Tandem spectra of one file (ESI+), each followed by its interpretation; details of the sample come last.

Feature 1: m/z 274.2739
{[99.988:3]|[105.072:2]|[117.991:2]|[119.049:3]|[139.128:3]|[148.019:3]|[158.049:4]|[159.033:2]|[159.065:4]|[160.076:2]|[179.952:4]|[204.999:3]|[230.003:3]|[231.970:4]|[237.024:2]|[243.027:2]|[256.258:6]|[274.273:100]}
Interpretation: Ion formula probably C16H36NO2+. Eluted at 3.4 min.

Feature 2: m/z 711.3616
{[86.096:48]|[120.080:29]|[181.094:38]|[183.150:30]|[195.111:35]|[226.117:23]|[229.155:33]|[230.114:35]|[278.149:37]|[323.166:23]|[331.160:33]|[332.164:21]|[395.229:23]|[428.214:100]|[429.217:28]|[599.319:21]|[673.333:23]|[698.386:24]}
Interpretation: By mass alone: 120.080 C8H10N+, 86.096 C5H12N+. Eluted at 2.8 min.

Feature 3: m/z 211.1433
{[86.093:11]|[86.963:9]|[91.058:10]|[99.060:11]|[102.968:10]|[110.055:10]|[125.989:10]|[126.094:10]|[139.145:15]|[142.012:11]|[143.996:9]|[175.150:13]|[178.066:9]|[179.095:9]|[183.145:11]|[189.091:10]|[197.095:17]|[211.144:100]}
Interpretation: Composition C11H19N2O2+; not identified further. This scan alone may not settle the call. Eluted at 3.2 min.

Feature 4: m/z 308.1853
{[109.101:6] C8H13+|[119.045:17]|[124.990:7]|[127.113:13]|[136.075:61] C8H10NO+|[137.078:6]|[147.045:16] C9H7O2+|[156.067:11]|[164.862:6]|[165.054:35] C9H9O3+|[170.117:7] C9H16NO2+|[182.079:100] C9H12NO3+|[183.085:6]|[193.082:9]|[195.031:9]|[263.112:13]|[267.236:8]|[306.090:7]}
Interpretation: [M+H]+ of C17H25NO4; a weak lead is Tyr-C8:0, CCCCCCCC(=O)NC(Cc1ccc(O)cc1)C(=O)O or something close to it. This scan alone may not settle the call. Eluted at 3.2 min.
Structure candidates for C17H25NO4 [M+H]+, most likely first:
Tyr-C8:0, CCCCCCCC(=O)NC(Cc1ccc(O)cc1)C(=O)O: 0.17
something else: 0.83

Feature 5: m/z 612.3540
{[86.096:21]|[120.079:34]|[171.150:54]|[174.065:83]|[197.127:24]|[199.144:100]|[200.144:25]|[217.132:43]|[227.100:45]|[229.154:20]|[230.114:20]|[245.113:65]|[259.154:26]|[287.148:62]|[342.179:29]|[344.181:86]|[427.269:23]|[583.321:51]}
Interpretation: By mass alone: 86.096 C5H12N+. Eluted at 2.8 min.

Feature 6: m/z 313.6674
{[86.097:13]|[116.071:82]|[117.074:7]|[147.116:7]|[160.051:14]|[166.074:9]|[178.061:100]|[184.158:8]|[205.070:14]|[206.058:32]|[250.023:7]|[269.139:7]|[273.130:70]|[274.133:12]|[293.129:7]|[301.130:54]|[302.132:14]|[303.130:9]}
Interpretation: By mass alone: 86.097 C5H12N+. Eluted at 3.1 min.

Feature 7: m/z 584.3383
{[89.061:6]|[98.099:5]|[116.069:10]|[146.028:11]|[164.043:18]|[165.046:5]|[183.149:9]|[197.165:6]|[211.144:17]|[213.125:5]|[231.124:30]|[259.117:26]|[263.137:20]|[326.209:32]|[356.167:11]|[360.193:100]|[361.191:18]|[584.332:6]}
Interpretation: By mass alone: 116.069 C5H10NO2+, 89.061 C4H9O2+. Eluted at 3.0 min.

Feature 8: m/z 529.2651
{[130.064:46] C9H8N+|[131.069:4]|[227.117:84] C14H15N2O+|[228.119:17]|[229.151:17]|[230.159:3]|[255.113:100] C15H15N2O2+|[256.114:13]|[283.106:54] C16H15N2O3+|[284.103:7] C15H14N3O3+|[380.126:2]|[380.161:10]|[381.174:3]|[430.275:2]|[511.269:3]|[527.317:4]}
Interpretation: Ion formula probably C27H37N4O7+. Another ion of the same compound would help confirm this. Eluted at 3.0 min.

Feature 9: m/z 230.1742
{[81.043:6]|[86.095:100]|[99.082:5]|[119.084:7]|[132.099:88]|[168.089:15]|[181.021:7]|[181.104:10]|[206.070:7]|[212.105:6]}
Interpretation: Composition C12H24NO3+; not identified further. This scan alone may not settle the call. Much of the strong signal is not assigned to this ion. Eluted at 3.2 min.

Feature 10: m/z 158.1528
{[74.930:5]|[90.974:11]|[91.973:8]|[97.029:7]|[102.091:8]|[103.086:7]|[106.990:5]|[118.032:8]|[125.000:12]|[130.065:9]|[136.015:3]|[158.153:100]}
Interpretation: Ion formula probably C9H20NO+. This scan alone may not settle the call. Eluted at 3.3 min.

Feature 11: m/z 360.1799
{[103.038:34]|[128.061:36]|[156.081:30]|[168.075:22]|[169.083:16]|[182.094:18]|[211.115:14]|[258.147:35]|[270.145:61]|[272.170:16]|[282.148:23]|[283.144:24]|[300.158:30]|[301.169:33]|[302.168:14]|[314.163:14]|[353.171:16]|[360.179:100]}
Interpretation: Ion formula probably C20H26NO5+. This scan alone may not settle the call. Eluted at 3.1 min.

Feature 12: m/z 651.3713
{[86.096:9] C5H12N+|[147.075:18]|[167.114:6] C4H15N4O3+|[179.053:4]|[201.108:4] C6H13N6O2+|[213.164:9] C16H21+|[217.133:7] C13H17N2O+|[229.151:7]|[230.115:8]|[244.128:100] C10H18N3O4+|[245.129:16] C14H17N2O2+|[302.110:5]|[309.175:14] C11H25N4O6+|[323.105:5]|[324.105:5]|[408.256:9]|[545.308:5] C27H41N6O6+|[648.367:5]}
Interpretation: Ion C31H51N6O9+, likely [M+H]+ of C31H50N6O9; structure open. This scan alone may not settle the call. Eluted at 3.0 min.

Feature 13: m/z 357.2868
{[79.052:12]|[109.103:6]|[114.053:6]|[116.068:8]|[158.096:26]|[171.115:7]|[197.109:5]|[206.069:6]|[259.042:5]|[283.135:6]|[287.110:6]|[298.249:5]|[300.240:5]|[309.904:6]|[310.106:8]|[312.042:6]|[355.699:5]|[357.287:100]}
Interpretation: [M+H]+ of C18H36N4O3; a weak lead is Arg-C12:0, CCCCCCCCCCCC(=O)NC(CCCNC(=N)N)C(=O)O or something close to it. Eluted at 3.3 min.

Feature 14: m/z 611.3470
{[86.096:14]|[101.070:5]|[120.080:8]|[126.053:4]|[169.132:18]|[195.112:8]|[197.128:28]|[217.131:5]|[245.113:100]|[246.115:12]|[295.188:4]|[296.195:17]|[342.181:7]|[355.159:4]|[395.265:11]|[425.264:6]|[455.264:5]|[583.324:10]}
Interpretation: By mass alone: 120.080 C8H10N+, 86.096 C5H12N+. Eluted at 2.8 min.

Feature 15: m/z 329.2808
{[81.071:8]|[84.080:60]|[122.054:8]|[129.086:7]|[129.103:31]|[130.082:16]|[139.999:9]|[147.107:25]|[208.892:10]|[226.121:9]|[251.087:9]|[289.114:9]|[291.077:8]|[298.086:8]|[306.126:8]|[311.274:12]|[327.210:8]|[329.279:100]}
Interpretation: [M+H]+ of C18H36N2O3; a weak lead is Lys-C12:0, CCCCCCCCCCCC(=O)NC(CCCCN)C(=O)O or something close to it. Eluted at 3.2 min.

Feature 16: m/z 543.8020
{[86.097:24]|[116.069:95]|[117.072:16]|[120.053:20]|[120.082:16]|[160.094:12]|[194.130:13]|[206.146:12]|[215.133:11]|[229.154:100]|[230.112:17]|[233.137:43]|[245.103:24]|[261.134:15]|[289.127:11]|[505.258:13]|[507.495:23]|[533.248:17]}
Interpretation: By mass alone: 116.069 C5H10NO2+, 86.097 C5H12N+. Eluted at 3.0 min.

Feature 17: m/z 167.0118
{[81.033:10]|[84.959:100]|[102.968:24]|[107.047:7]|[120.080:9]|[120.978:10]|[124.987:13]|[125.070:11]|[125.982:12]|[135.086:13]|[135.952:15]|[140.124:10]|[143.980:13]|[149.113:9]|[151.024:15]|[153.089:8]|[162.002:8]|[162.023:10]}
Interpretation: Reads as inorganic or metal-containing ion. This scan alone may not settle the call. Eluted at 3.5 min.

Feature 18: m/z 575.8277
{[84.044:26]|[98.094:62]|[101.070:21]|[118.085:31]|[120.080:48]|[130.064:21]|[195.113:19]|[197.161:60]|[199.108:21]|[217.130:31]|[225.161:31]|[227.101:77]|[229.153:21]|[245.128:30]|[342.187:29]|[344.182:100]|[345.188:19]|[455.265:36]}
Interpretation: By mass alone: 130.064 C9H8N+, 120.080 C8H10N+, 118.085 C5H12NO2+, 101.070 C4H9N2O+, 84.044 C4H6NO+. Eluted at 3.0 min.

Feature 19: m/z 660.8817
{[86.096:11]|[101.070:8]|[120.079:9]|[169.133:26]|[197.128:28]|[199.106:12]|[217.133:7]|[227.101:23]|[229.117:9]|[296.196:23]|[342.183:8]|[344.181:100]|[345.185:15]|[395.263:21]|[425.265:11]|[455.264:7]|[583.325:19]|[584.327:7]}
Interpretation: By mass alone: 101.070 C4H9N2O+, 86.096 C5H12N+. Eluted at 2.9 min.

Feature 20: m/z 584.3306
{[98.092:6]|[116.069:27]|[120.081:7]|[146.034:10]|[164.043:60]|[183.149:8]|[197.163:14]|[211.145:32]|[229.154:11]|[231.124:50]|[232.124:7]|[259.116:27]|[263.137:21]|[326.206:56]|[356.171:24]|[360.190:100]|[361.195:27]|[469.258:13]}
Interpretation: By mass alone: 120.081 C8H10N+, 116.069 C5H10NO2+. Eluted at 3.1 min.

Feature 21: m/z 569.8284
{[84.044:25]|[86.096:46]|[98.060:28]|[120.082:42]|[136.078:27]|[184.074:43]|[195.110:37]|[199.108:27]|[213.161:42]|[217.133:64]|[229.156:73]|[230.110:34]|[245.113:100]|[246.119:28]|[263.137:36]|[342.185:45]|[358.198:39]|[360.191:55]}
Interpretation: By mass alone: 86.096 C5H12N+. Eluted at 2.8 min.

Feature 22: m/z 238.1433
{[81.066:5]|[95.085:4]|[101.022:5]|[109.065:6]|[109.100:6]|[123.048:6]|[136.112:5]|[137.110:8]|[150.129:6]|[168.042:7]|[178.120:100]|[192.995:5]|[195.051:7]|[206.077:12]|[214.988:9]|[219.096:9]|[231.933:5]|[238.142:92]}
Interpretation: Composition C13H20NO3+; not identified further. This scan alone may not settle the call. Much of the strong signal is not assigned to this ion. Eluted at 3.4 min.

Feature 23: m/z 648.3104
{[178.059:4] C6H9N3NaO2+|[206.049:5]|[273.128:13]|[295.113:13]|[310.150:4]|[326.206:4]|[348.184:4] C11H27N5NaO6+|[360.193:5]|[425.203:4]|[438.173:9]|[439.179:5]|[505.250:15]|[551.252:9] C29H35N4O7+ (loss of C2H8N3Na)|[620.323:4]|[621.320:4]|[626.798:4]|[645.307:5]|[648.310:100] C31H43N7NaO7+ (precursor)}
Interpretation: Ion formula probably C31H43N7NaO7+. This scan alone may not settle the call. Eluted at 3.1 min.

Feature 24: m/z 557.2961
{[140.104:16]|[162.917:14]|[183.100:15] C10H15O3+|[195.116:17] C15H15+|[197.131:15] C15H17+|[227.047:14]|[263.133:29] C9H19N4O5+|[295.169:47] C20H23O2+|[338.023:16]|[340.091:15] C17H14N3O5+|[360.192:100] C19H26N3O4+|[361.195:54]|[376.136:12] C19H22NO7+|[392.231:13] C24H30N3O2+|[428.672:14]|[490.202:15]|[496.218:13] C27H32N2O7+•|[543.757:20]}
Interpretation: Ion formula probably C29H41N4O7+. This scan alone may not settle the call. Eluted at 3.4 min.

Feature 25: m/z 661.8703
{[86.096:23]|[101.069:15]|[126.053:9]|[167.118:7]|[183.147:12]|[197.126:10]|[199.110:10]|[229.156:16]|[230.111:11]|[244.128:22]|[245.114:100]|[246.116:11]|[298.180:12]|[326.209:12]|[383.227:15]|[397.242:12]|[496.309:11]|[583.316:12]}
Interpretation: By mass alone: 167.118 C9H15N2O+, 86.096 C5H12N+. Eluted at 2.8 min.

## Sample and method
Source given for the study: Homo sapiens
Mass spectrometer: maXis
Study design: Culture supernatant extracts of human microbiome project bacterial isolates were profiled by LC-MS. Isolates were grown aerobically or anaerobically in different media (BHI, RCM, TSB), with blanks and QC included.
Sample metadata: method: C18 reverse phase, positive ESI, maXis Impact HD; extract: SPE, 100% methanol elution; material: culture supernatant; strain: Propionibacterium acnes HL038PA1; setting: anaerobic; medium: tryptic soy broth
Project: HMP cultures full set
Keywords: bacteria, cultures, gut
MassIVE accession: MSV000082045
